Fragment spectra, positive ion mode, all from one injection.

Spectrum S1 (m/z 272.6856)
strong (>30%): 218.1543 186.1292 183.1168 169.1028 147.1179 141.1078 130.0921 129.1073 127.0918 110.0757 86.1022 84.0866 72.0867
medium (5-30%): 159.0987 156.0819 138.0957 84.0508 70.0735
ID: Formula: undetermined. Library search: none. Eluted at 2.6 min.

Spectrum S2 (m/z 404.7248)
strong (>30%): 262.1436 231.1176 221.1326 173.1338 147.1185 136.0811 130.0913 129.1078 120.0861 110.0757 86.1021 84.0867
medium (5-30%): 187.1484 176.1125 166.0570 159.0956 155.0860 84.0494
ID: Fragments with one fitting formula: 173.1338 C13H17+, 147.1185 C11H15+. Formula: undetermined. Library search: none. Eluted at 3.0 min.

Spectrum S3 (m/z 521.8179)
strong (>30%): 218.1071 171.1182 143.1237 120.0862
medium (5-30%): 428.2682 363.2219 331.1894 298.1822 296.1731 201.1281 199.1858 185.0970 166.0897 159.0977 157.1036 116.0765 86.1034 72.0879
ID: Fragments with one fitting formula: 171.1182 C13H15+. Formula: undetermined. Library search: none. Eluted at 3.9 min.

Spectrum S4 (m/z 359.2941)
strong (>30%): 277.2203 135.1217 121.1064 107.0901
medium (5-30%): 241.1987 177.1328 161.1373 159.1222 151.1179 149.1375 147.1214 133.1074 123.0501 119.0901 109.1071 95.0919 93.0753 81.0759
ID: The ion is C24H39O2+. Much of the strong signal is not assigned to this ion. Eluted at 7.1 min.

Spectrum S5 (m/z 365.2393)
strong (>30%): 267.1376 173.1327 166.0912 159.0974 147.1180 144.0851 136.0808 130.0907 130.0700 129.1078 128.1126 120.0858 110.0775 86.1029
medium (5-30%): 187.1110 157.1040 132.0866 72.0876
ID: Fragments with one fitting formula: 147.1180 C11H15+. Formula: undetermined. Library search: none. Eluted at 3.3 min.

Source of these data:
Sample origin: Mus musculus
Acquired on: impact
Study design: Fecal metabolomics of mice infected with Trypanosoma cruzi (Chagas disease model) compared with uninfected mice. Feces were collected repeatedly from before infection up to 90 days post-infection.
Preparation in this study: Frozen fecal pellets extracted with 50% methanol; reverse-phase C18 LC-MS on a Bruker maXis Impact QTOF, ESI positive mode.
Run details: latitude and longitude as deposited: 32.84 N, 117.26 W; method: LC-MS C18 positive ESI, maXis Impact; treatment: Trypanosoma cruzi infection (CL+Luc); extract: 50% methanol; infection phase: post; health: Chagas disease (infected); time: day 24 post-infection; material: feces
